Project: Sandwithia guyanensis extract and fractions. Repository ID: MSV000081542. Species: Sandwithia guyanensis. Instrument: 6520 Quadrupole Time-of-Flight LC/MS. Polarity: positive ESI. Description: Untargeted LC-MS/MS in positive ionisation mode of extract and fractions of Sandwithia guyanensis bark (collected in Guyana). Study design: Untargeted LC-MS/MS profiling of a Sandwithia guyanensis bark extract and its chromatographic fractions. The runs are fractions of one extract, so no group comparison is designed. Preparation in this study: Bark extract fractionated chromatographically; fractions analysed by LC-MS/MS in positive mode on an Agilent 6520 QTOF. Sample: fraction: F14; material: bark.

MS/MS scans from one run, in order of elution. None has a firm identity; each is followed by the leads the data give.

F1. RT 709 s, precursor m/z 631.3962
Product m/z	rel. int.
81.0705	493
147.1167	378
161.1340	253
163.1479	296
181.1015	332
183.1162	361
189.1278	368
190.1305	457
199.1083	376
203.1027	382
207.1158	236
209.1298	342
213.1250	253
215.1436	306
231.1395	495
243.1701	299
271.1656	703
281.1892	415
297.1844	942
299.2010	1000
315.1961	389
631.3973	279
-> Small ions: 163.1479 C12H19+, 147.1167 C11H15+, 81.0705 C6H9+. No formula scored well. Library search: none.

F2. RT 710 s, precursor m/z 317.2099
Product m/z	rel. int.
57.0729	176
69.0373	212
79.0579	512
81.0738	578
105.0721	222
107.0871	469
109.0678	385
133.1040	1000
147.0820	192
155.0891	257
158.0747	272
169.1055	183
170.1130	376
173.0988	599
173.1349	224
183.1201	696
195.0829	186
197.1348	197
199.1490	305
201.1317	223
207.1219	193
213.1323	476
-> Best ion formula, uncertain: C20H29O3+. Some main peaks are unassigned, so the spectrum may be mixed.

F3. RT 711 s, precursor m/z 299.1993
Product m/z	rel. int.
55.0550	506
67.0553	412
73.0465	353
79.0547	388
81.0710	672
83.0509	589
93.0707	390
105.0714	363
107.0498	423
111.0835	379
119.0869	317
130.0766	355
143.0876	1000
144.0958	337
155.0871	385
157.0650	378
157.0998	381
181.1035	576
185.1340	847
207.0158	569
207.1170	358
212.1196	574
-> Composition C20H27O2+; not identified further.

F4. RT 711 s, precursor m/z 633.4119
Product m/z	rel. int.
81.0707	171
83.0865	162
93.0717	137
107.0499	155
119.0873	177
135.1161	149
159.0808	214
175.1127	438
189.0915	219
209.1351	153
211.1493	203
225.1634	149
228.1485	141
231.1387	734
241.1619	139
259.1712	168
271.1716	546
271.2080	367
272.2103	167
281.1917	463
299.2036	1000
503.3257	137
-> Composition C40H57O6+; not identified further. This scan alone may not settle the call.

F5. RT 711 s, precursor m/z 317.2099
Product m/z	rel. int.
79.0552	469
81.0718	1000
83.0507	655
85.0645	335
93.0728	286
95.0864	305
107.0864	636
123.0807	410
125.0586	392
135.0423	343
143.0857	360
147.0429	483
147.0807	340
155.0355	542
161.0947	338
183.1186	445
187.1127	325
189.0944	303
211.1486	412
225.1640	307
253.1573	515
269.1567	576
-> Ion C20H29O3+, likely [M+H]+ of C20H28O3; structure open.

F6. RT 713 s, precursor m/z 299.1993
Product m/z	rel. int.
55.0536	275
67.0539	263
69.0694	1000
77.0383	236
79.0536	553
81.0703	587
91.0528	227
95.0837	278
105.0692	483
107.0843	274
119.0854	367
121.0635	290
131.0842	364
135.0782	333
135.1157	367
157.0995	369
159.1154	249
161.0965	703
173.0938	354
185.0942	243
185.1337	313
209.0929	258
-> Composition C20H27O2+; not identified further.

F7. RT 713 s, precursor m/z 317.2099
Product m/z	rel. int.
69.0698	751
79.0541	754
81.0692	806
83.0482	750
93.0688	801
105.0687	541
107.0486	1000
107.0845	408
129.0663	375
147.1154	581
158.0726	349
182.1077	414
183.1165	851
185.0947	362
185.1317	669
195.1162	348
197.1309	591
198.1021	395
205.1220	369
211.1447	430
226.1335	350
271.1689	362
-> Ion C20H29O3+, likely [M+H]+ of C20H28O3; structure open. Estimated probability 0.75.
Fragment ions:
  69.0698 C5H9+
  79.0541 C6H7+
  81.0692 C6H9+
  107.0486 C7H7O+
  158.0726 C11H10O+•
  183.1165 C14H15+
  185.1317 C14H17+
  205.1220 C13H17O2+
  271.1689 C18H23O2+ (C2H6O lost)
Chance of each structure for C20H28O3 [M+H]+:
  Gestronol, CC(=O)C1(O)CCC2C3CCC4=CC(=O)CCC4C3CCC21C (0.23)
  15-deoxy-PGJ2, CCCCCC=CC=C1C(=O)C=CC1CC=CCCCC(=O)O (0.05)
  not listed (0.72)

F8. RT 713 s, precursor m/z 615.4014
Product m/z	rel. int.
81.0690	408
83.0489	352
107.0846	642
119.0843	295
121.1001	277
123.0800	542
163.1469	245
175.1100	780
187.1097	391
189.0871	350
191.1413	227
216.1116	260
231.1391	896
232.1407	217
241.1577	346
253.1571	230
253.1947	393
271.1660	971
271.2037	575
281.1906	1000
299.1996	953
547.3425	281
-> Composition C40H55O5+; not identified further. This ion alone may not settle the call.
